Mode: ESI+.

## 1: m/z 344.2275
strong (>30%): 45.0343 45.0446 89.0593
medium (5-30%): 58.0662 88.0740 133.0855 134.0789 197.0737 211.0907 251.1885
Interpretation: Small ions: 89.0593 C4H9O2+, 45.0343 C2H5O+. Possible markers: 89.0593 (polyethylene glycol unit).

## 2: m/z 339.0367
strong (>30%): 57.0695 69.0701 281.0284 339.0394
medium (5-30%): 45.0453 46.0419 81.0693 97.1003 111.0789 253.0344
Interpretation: Small ions: 97.1003 C7H13+, 81.0693 C6H9+, 69.0701 C5H9+, 57.0695 C4H9+.

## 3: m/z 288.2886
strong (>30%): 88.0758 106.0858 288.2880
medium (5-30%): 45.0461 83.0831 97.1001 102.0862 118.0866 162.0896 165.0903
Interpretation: The ion is C17H38NO2+.
Fragment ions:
288.2880 C17H38NO2+ (precursor)
118.0866 C5H12NO2+ (C12H26 lost)
106.0858 C4H12NO2+ (C13H26 lost)
97.1001 C7H13+ (C10H25NO2 lost)
88.0758 C4H10NO+
Structure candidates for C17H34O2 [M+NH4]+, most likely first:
FA 17:0, CCCCCCCCCCCCCCCCC(=O)O 0.30
Methyl hexadecanoate, CCCCCCCCCCCCCCCC(=O)OC 0.09
not listed 0.61

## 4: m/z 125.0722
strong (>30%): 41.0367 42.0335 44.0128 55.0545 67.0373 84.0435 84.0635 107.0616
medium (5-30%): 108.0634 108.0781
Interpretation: Losses from the precursor: H2O to 107.0616. Small ions: 55.0545 C4H7+, 42.0335 C2H4N+.

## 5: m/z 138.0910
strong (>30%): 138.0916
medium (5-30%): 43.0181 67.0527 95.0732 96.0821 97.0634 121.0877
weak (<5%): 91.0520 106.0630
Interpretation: The ion is C8H12NO+. This scan alone may not settle the call.
Fragment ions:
138.0916 C8H12NO+ (precursor)
121.0877 C8H11N+•
43.0181 C2H3O+ (C6H9N lost)
Structure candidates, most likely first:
2,4,6-Trimethylpyridine 1-oxide, Cc1cc(C)[n+]([O-])c(C)c1 as [M+H]+ 0.23
1-hydroxy-2,4,5-trimethylpyridin-1-ium, Cc1cc(C)[n+](O)cc1C as [M]+ 0.12
1-hydroxy-2,3,6-trimethylpyridin-1-ium, Cc1ccc(C)[n+](O)c1C as [M]+ 0.09
1-hydroxy-2,3,4-trimethylpyridin-1-ium, Cc1cc[n+](O)c(C)c1C as [M]+ 0.06
2,3,5-trimethyl-1-oxidopyridin-1-ium, Cc1cc(C)c(C)[n+]([O-])c1 as [M+H]+ 0.04
not listed 0.46

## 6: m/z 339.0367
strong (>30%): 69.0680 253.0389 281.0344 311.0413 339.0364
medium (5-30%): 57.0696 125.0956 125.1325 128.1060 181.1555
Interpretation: Losses from the precursor: CO to 311.0413. Small ions: 125.1325 C9H17+, 57.0696 C4H9+.

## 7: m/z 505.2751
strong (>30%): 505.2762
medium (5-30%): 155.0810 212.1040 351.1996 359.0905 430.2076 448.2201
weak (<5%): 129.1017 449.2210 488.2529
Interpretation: Tentative composition C24H37N6O6+.
Fragment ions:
505.2762 C24H37N6O6+ (precursor)
488.2529 C24H34N5O6+ (NH3 lost)
448.2201 C21H30N5O6+ (C3H7N lost)
430.2076 C21H28N5O5+ (C3H9NO lost)
155.0810 C7H11N2O2+
129.1017 C6H13N2O+

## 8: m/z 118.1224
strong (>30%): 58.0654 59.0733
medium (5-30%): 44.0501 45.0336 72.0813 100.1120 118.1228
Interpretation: [M+H]+ of C6H15NO, probably N,N-Diethylethanolamine, CCN(CC)CCO. Class: Organonitrogen compounds.
Fragment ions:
118.1228 C6H16NO+ (precursor)
100.1120 C6H14N+ (H2O lost)
72.0813 C4H10N+ (C2H6O lost)
58.0654 C3H8N+ (C3H8O lost)
45.0336 C2H5O+ (C4H11N lost)
44.0501 C2H6N+ (C4H10O lost)
Structure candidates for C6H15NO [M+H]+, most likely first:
N,N-Diethylethanolamine, CCN(CC)CCO 0.80
not listed 0.20

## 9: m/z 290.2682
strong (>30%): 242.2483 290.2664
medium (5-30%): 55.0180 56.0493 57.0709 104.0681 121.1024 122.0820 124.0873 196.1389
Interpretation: Tentative composition C16H36NO3+.
Fragment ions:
290.2664 C16H36NO3+ (precursor)
242.2483 C15H32NO+ (CH4O2 lost)
122.0820 C4H12NO3+ (C12H24 lost)
57.0709 C4H9+
56.0493 C3H6N+
55.0180 C3H3O+

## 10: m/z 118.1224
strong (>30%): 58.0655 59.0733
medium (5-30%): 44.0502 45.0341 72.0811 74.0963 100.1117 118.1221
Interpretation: [M+H]+ of C6H15NO, probably N,N-Diethylethanolamine, CCN(CC)CCO. Class: Organonitrogen compounds.
Fragment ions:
118.1221 C6H16NO+ (precursor)
100.1117 C6H14N+ (H2O lost)
74.0963 C4H12N+ (C2H4O lost)
72.0811 C4H10N+ (C2H6O lost)
58.0655 C3H8N+ (C3H8O lost)
45.0341 C2H5O+ (C4H11N lost)
44.0502 C2H6N+ (C4H10O lost)
Structure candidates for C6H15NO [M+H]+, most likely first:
N,N-Diethylethanolamine, CCN(CC)CCO 0.80
not listed 0.20

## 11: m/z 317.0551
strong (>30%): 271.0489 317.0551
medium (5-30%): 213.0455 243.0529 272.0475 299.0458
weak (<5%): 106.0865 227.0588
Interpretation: Losses from the precursor: H2O to 299.0458, CH2O2 to 271.0489. Small ions: 106.0865 C4H12NO2+. Candidate ion formulas, none certain: C10H13N4O6S+ (100% of fragment height).

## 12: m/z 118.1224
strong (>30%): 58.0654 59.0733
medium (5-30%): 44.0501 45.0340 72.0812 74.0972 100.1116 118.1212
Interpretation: [M+H]+ of C6H15NO, probably N,N-Diethylethanolamine, CCN(CC)CCO. Class: Organonitrogen compounds.
Fragment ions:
118.1212 C6H16NO+ (precursor)
100.1116 C6H14N+ (H2O lost)
74.0972 C4H12N+ (C2H4O lost)
72.0812 C4H10N+ (C2H6O lost)
58.0654 C3H8N+ (C3H8O lost)
45.0340 C2H5O+ (C4H11N lost)
44.0501 C2H6N+ (C4H10O lost)
Structure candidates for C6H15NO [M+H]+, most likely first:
N,N-Diethylethanolamine, CCN(CC)CCO 0.80
not listed 0.20

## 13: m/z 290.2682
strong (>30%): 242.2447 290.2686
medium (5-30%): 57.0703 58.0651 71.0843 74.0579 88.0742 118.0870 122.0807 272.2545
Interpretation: Ion C16H36NO3+, likely [M+H]+ of C16H35NO3; structure open.

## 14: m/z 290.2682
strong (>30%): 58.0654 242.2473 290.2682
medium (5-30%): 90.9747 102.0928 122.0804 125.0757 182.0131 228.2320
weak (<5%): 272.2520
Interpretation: [M+H]+ of C16H35NO3; a weak lead is N,N-bis(2-hydroxyethyl)dodecan-1-amine oxide, CCCCCCCCCCCC[N+]([O-])(CCO)CCO or something close to it. Class: Organonitrogen compounds.
Fragment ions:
290.2682 C16H36NO3+ (precursor)
242.2473 C15H32NO+ (CH4O2 lost)
228.2320 C14H30NO+ (C2H6O2 lost)
122.0804 C4H12NO3+ (C12H24 lost)
58.0654 C3H8N+
Structure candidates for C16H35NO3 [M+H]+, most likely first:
N,N-bis(2-hydroxyethyl)dodecan-1-amine oxide, CCCCCCCCCCCC[N+]([O-])(CCO)CCO 0.52
not listed 0.48

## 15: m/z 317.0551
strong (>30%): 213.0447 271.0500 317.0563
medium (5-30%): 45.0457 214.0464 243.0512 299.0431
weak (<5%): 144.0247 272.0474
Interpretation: Losses from the precursor: CH2O2 to 271.0500. Candidate ion formulas, none certain: C10H13N4O6S+ (80% of fragment height).

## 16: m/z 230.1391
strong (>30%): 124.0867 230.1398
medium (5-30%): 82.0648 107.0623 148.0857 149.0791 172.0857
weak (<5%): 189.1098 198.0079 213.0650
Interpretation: The ion is C12H16N5+. Class: Diazines. This scan alone may not settle the call.
Fragment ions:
230.1398 C12H16N5+ (precursor)
172.0857 C10H10N3+ (C2H6N2 lost)
148.0857 C8H10N3+ (C4H6N2 lost)
124.0867 C6H10N3+ (C6H6N2 lost)
82.0648 C5H8N+ (C7H8N4 lost)

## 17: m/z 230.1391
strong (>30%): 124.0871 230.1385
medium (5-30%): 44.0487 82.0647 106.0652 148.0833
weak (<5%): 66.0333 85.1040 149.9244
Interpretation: Tentative composition C12H16N5+.
Fragment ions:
230.1385 C12H16N5+ (precursor)
124.0871 C6H10N3+ (C6H6N2 lost)
106.0652 C7H8N+ (C5H8N4 lost)
82.0647 C5H8N+ (C7H8N4 lost)
66.0333 C4H4N+ (C8H12N4 lost)
44.0487 C2H6N+ (C10H10N4 lost)

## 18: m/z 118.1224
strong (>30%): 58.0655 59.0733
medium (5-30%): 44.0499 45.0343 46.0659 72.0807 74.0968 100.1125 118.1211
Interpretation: [M+H]+ of C6H15NO, probably N,N-Diethylethanolamine, CCN(CC)CCO. Class: Organonitrogen compounds.
Fragment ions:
118.1211 C6H16NO+ (precursor)
100.1125 C6H14N+ (H2O lost)
74.0968 C4H12N+ (C2H4O lost)
72.0807 C4H10N+ (C2H6O lost)
58.0655 C3H8N+ (C3H8O lost)
46.0659 C2H8N+ (C4H8O lost)
45.0343 C2H5O+ (C4H11N lost)
44.0499 C2H6N+ (C4H10O lost)
Structure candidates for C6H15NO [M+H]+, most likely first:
N,N-Diethylethanolamine, CCN(CC)CCO 0.80
not listed 0.20

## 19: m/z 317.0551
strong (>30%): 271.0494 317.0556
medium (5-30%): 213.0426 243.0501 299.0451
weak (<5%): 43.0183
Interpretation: Losses from the precursor: H2O to 299.0451, CH2O2 to 271.0494. Candidate ion formulas, none certain: C10H13N4O6S+ (86% of fragment height).

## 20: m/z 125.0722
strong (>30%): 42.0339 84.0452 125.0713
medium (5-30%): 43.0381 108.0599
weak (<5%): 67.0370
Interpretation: Small ions: 84.0452 C4H6NO+, 42.0339 C2H4N+. Possible markers: 84.0452 (glutamate or glutamine fragment).

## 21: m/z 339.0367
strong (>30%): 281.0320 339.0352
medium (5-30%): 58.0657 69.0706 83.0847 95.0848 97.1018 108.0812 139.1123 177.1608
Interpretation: Small ions: 108.0812 C7H10N+, 97.1018 C7H13+, 95.0848 C7H11+, 83.0847 C6H11+, 69.0706 C5H9+, 58.0657 C3H8N+.

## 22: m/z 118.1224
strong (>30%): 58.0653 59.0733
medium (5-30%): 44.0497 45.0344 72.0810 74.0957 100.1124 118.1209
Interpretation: [M+H]+ of C6H15NO, probably N,N-Diethylethanolamine, CCN(CC)CCO. Class: Organonitrogen compounds.
Fragment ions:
100.1124 C6H14N+ (H2O lost)
74.0957 C4H12N+ (C2H4O lost)
72.0810 C4H10N+ (C2H6O lost)
58.0653 C3H8N+ (C3H8O lost)
45.0344 C2H5O+ (C4H11N lost)
44.0497 C2H6N+ (C4H10O lost)
Structure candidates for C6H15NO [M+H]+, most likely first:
N,N-Diethylethanolamine, CCN(CC)CCO 0.80
not listed 0.20

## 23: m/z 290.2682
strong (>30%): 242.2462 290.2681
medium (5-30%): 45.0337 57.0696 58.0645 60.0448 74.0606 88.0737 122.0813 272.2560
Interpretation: [M+H]+ of C16H35NO3; a weak lead is N,N-bis(2-hydroxyethyl)dodecan-1-amine oxide, CCCCCCCCCCCC[N+]([O-])(CCO)CCO or something close to it. Class: Organonitrogen compounds.
Fragment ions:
290.2681 C16H36NO3+ (precursor)
272.2560 C16H34NO2+ (H2O lost)
242.2462 C15H32NO+ (CH4O2 lost)
122.0813 C4H12NO3+ (C12H24 lost)
74.0606 C3H8NO+
60.0448 C2H6NO+
58.0645 C3H8N+
57.0696 C4H9+
45.0337 C2H5O+
Structure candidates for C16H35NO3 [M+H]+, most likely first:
N,N-bis(2-hydroxyethyl)dodecan-1-amine oxide, CCCCCCCCCCCC[N+]([O-])(CCO)CCO 0.67
not listed 0.33

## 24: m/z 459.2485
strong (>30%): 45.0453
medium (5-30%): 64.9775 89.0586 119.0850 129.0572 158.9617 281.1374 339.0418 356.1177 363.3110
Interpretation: Small ions: 119.0850 C9H11+, 89.0586 C4H9O2+.

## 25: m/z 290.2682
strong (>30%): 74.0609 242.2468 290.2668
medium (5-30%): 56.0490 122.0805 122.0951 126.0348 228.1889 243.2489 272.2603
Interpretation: [M+H]+ of C16H35NO3; a weak lead is N,N-bis(2-hydroxyethyl)dodecan-1-amine oxide, CCCCCCCCCCCC[N+]([O-])(CCO)CCO or something close to it. Class: Organonitrogen compounds.
Fragment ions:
290.2668 C16H36NO3+ (precursor)
242.2468 C15H32NO+ (CH4O2 lost)
122.0951 C8H12N+ (C8H24O3 lost)
122.0805 C4H12NO3+ (C12H24 lost)
74.0609 C3H8NO+
56.0490 C3H6N+
Structure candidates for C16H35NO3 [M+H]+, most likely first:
N,N-bis(2-hydroxyethyl)dodecan-1-amine oxide, CCCCCCCCCCCC[N+]([O-])(CCO)CCO 0.63
not listed 0.37

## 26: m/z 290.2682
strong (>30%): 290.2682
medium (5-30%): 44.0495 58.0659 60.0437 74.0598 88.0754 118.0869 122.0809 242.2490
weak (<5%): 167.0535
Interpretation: Ion C16H36NO3+, likely [M+H]+ of C16H35NO3; structure open. Class: Organonitrogen compounds.
Fragment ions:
290.2682 C16H36NO3+ (precursor)
242.2490 C15H32NO+ (CH4O2 lost)
122.0809 C4H12NO3+ (C12H24 lost)
118.0869 C5H12NO2+ (C11H24O lost)
88.0754 C4H10NO+
74.0598 C3H8NO+
60.0437 C2H6NO+
58.0659 C3H8N+
44.0495 C2H6N+
Structure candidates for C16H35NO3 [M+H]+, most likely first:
N,N-bis(2-hydroxyethyl)dodecan-1-amine oxide, CCCCCCCCCCCC[N+]([O-])(CCO)CCO 0.49
not listed 0.51

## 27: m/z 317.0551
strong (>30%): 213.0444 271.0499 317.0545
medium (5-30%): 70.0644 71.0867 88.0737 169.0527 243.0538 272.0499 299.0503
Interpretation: Losses from the precursor: CH2O2 to 271.0499, C2H2O3 to 243.0538. Small ions: 70.0644 C4H8N+. Candidate ion formulas, none certain: C10H13N4O6S+ (62% of fragment height); C12H15Cl2N4O2+ (63% of fragment height).

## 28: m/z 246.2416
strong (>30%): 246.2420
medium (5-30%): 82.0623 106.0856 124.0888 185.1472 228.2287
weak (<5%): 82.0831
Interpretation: Tentative composition C14H32NO2+.

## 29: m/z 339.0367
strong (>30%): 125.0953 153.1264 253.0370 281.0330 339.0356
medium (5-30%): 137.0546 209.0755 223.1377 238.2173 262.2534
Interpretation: Losses from the precursor: C3H2O3 to 253.0370.

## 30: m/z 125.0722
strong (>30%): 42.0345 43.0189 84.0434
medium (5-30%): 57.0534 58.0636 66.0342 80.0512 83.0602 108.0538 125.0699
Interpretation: Losses from the precursor: CH3NO to 80.0512. Small ions: 83.0602 C4H7N2+, 66.0342 C4H4N+, 42.0345 C2H4N+.

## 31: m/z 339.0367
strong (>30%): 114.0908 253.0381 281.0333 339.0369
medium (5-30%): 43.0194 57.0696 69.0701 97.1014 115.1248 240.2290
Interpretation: Losses from the precursor: C3H2O3 to 253.0381. Small ions: 97.1014 C7H13+, 69.0701 C5H9+, 57.0696 C4H9+.

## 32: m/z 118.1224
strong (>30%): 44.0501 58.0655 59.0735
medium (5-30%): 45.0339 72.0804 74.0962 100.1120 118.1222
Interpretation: [M+H]+ of C6H15NO, probably N,N-Diethylethanolamine, CCN(CC)CCO. Class: Organonitrogen compounds.
Fragment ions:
118.1222 C6H16NO+ (precursor)
100.1120 C6H14N+ (H2O lost)
74.0962 C4H12N+ (C2H4O lost)
72.0804 C4H10N+ (C2H6O lost)
58.0655 C3H8N+ (C3H8O lost)
45.0339 C2H5O+ (C4H11N lost)
44.0501 C2H6N+ (C4H10O lost)
Structure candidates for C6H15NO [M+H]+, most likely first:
N,N-Diethylethanolamine, CCN(CC)CCO 0.80
not listed 0.20

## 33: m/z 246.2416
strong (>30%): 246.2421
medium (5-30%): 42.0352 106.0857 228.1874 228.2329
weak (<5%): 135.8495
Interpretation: The ion is C14H32NO2+.
Fragment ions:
246.2421 C14H32NO2+ (precursor)
228.2329 C14H30NO+ (H2O lost)
106.0857 C4H12NO2+ (C10H20 lost)
Structure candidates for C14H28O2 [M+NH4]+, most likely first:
Myristic acid, CCCCCCCCCCCCCC(=O)O 0.30
not listed 0.70

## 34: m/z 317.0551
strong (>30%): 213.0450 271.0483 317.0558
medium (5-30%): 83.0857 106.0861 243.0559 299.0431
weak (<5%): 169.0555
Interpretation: Losses from the precursor: H2O to 299.0431, CH2O2 to 271.0483. Small ions: 106.0861 C4H12NO2+, 83.0857 C6H11+. Candidate ion formulas, none certain: C10H13N4O6S+ (89% of fragment height).

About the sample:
Organism or sample type: Homo sapiens
Mass spectrometer: 6545 Q-TOF LC/MS
Dataset: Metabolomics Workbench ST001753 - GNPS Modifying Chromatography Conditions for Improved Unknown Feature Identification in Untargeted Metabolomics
Tags: GNPS
